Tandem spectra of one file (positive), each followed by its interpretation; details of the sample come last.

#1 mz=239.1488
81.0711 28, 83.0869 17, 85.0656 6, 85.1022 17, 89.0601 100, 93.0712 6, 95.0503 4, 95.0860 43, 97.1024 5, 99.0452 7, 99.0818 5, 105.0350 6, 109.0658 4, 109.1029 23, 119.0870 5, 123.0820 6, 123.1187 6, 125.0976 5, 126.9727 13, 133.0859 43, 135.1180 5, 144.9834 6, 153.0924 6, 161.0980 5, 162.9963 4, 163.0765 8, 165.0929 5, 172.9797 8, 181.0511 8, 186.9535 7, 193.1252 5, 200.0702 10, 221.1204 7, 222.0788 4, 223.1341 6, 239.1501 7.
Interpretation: [M+H]+ of C10H22O6, probably pentaethylene glycol, OCCOCCOCCOCCOCCO. Likely class: Organooxygen compounds. RT = 0.1 min.
Assigned peaks: 85.0656 C5H9O+; 85.1022 C6H13+; 89.0601 C4H9O2+ (*CCOCCO); 95.0860 C7H11+; 109.0658 C7H9O+; 133.0859 C6H13O3+ (*CCOCCOCCO); 239.1501 C10H23O6+ precursor
Ranked candidates for C10H22O6 [M+H]+: pentaethylene glycol, OCCOCCOCCOCCOCCO: 74%; not listed: 26%

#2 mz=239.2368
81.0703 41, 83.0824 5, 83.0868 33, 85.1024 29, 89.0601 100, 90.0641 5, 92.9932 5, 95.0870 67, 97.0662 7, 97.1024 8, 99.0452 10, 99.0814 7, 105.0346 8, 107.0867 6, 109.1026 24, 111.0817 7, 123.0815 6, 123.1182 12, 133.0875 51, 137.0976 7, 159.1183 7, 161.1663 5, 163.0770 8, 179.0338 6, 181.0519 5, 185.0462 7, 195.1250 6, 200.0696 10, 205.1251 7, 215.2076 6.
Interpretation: Ion formula C16H31O+; adduct and structure open. This scan alone may not settle the call. RT = 0.2 min

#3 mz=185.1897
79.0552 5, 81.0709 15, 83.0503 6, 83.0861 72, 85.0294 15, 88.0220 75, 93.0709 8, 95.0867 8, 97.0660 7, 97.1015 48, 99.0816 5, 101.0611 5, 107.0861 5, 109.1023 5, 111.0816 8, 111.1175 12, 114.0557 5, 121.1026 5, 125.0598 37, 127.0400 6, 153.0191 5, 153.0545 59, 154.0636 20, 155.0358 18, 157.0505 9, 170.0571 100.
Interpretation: Likely formula C12H24O ([M+H]+, ion C12H25O+). Some main peaks are unassigned, so the spectrum may be mixed. RT = 0.5 min

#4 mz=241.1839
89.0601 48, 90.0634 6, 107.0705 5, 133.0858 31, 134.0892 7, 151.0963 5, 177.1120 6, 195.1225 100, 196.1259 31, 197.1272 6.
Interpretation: [M+NH4]+ of C10H22O5, probably 3,6,9,12-Tetraoxatetradecan-1-ol, CCOCCOCCOCCOCCO. Likely class: Organooxygen compounds. What was isolated is the M+1 isotope of that ion. RT = 0.6 min

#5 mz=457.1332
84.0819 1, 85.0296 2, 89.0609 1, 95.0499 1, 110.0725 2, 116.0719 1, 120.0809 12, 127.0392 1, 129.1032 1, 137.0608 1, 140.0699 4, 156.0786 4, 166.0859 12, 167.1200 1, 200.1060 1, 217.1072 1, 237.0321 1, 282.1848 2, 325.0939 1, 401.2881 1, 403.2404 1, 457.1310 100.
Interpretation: By mass alone: 127.0392 C6H7O3+, 120.0809 C8H10N+, 95.0499 C6H7O+. RT = 0.6 min

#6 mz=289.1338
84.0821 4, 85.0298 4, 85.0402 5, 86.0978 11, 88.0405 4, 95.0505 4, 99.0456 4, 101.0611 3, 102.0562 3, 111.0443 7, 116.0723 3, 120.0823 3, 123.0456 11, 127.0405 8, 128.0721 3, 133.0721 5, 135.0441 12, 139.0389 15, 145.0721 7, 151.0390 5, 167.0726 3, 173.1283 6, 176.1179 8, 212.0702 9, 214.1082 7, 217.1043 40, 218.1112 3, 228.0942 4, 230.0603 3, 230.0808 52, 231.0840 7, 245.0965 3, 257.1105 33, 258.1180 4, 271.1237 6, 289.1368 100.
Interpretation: Neutral losses: H2O to 271.1237. By mass alone: 85.0402 C3H5N2O+. RT = 0.6 min

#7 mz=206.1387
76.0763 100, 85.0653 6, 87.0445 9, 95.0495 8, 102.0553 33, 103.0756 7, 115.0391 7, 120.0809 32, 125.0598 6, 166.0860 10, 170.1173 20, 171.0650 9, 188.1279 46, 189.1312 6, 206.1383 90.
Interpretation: [M+H]+ of C9H19NO4, probably Dexpanthenol, CC(C)(CO)C(O)C(=O)NCCCO. Likely class: Fatty Acyls. RT = 0.6 min.
Assigned peaks: 76.0763 C3H10NO+; 85.0653 C5H9O+; 87.0445 C4H7O2+; 95.0495 C6H7O+; 102.0553 C4H8NO2+ (*C(=O)NCCCO); 103.0756 C5H11O2+ (*C(O)C(C)(C)CO); 120.0809 C8H10N+ (CH10O4 lost); 125.0598 C7H9O2+ (C2H11NO2 lost); 170.1173 C9H16NO2+ (2 H2O lost); 188.1279 C9H18NO3+ (H2O lost); 206.1383 C9H20NO4+ precursor
Ranked candidates for C9H19NO4 [M+H]+: Dexpanthenol, CC(C)(CO)C(O)C(=O)NCCCO: 80%; not listed: 20%

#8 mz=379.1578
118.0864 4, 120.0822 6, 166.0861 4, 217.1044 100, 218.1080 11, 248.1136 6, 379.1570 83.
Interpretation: Likely formula C14H28O10 ([M+Na]+, ion C14H28NaO10+). RT = 0.6 min.
Assigned peaks: 217.1044 C8H18NaO5+; 379.1570 C14H28NaO10+ precursor
Ranked candidates for C14H28O10 [M+Na]+: OCCOCCOCCOCCOC1OC(CO)C(O)C(O)C1O: 48%; not listed: 52%

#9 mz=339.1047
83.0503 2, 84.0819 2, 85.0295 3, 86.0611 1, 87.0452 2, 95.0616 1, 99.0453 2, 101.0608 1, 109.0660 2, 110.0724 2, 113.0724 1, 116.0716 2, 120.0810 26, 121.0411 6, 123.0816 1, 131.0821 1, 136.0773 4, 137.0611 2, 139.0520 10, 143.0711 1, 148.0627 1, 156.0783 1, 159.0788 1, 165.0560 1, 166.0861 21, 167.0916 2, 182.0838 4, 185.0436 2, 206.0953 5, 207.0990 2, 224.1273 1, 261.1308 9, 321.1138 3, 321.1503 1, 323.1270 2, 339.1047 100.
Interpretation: By mass alone: 143.0711 C7H11O3+, 120.0810 C8H10N+. RT = 0.6 min

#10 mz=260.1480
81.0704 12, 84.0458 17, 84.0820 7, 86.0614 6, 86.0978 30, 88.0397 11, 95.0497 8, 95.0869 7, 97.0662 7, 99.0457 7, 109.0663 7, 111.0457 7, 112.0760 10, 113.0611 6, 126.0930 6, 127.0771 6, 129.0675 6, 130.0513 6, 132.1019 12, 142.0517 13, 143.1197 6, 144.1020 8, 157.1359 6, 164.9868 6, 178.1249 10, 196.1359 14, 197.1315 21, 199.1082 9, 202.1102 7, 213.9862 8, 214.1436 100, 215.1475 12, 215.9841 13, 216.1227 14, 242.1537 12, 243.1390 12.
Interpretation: Ion formula probably C12H22NO5+. RT = 0.6 min

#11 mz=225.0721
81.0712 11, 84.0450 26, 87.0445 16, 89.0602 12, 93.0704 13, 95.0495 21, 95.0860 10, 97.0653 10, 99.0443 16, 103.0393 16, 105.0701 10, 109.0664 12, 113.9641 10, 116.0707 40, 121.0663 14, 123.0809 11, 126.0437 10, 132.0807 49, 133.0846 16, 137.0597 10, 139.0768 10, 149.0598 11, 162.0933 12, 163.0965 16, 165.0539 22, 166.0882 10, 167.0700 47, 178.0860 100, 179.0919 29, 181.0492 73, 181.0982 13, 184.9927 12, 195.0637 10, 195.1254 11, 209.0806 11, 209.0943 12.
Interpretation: By mass alone: 103.0393 C4H7O3+, 99.0443 C5H7O2+, 97.0653 C6H9O+, 95.0860 C7H11+, 95.0495 C6H7O+, 93.0704 C7H9+, 89.0602 C4H9O2+, 87.0445 C4H7O2+. RT = 0.6 min

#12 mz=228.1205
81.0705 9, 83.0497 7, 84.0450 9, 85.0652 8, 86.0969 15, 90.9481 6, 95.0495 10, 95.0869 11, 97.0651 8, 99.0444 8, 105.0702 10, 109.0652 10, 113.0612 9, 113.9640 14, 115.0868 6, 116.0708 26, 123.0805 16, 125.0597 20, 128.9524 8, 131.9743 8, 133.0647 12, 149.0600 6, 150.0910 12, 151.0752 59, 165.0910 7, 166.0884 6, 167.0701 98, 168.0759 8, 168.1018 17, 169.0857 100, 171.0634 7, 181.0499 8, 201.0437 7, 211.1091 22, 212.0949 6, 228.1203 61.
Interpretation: Ion formula probably C9H19NNaO4+. This ion alone may not settle the call. RT = 0.7 min.
Assigned peaks: 81.0705 C6H9+; 83.0497 C5H7O+; 84.0450 C4H6NO+; 85.0652 C5H9O+; 86.0969 C5H12N+; 95.0495 C6H7O+; 97.0651 C6H9O+; 99.0444 C5H7O2+; 105.0702 C8H9+; 109.0652 C7H9O+; 116.0708 C5H10NO2+; 125.0597 C7H9O2+; 133.0647 C9H9O+ (H10NNaO3 lost); 150.0910 C9H12NO+ (H7NaO3 lost); 151.0752 C9H11O2+ (H8NNaO2 lost); 168.1018 C9H14NO2+ (H5NaO2 lost); 169.0857 C9H13O3+ (H6NNaO lost); 171.0634 C6H12NaO4+ (C3H7N lost); 228.1203 C9H19NNaO4+ precursor

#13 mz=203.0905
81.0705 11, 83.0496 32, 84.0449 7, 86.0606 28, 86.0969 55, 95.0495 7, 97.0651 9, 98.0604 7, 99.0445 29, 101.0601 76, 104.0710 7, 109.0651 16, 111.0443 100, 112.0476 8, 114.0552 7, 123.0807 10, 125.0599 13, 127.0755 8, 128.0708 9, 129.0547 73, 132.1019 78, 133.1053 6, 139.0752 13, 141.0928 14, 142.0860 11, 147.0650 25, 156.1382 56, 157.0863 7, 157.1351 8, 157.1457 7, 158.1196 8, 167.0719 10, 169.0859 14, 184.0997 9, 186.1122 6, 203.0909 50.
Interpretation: Neutral losses: CH2O2 + H2O to 139.0752. By mass alone: 157.0863 C8H13O3+, 129.0547 C6H9O3+, 128.0708 C6H10NO2+, 127.0755 C7H11O2+, 125.0599 C7H9O2+, 111.0443 C6H7O2+, 109.0651 C7H9O+, 101.0601 C5H9O2+, 99.0445 C5H7O2+, 98.0604 C5H8NO+, 97.0651 C6H9O+, 95.0495 C6H7O+, 86.0606 C4H8NO+, 84.0449 C4H6NO+, 83.0496 C5H7O+, 81.0705 C6H9+. RT = 0.7 min

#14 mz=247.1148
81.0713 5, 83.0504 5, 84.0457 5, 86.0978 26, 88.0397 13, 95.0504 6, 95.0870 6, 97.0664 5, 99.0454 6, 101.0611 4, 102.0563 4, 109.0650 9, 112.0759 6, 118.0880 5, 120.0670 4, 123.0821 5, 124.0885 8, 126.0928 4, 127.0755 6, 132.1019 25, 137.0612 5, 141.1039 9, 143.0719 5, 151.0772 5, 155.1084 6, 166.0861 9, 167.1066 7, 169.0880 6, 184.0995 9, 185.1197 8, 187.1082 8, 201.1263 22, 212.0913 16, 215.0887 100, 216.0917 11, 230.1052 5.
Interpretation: Neutral losses: CH4O to 215.0887. By mass alone: 112.0759 C6H10NO+, 109.0650 C7H9O+. RT = 0.7 min

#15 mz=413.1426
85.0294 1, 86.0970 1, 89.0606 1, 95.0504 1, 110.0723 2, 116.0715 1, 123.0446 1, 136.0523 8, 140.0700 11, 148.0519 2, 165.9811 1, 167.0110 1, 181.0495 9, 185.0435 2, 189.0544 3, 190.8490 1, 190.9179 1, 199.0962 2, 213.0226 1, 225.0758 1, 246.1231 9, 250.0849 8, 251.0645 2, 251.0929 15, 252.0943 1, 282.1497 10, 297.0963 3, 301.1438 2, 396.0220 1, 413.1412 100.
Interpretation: Likely formula C17H26O10 ([M+Na]+, ion C17H26NaO10+). RT = 0.7 min

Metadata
Listed for the study as a whole: Homo sapiens, environmental samples
MS platform: Orbitrap (Q-Exactive)
Study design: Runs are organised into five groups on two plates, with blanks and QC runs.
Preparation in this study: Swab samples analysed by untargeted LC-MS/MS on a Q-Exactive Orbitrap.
Material: swab
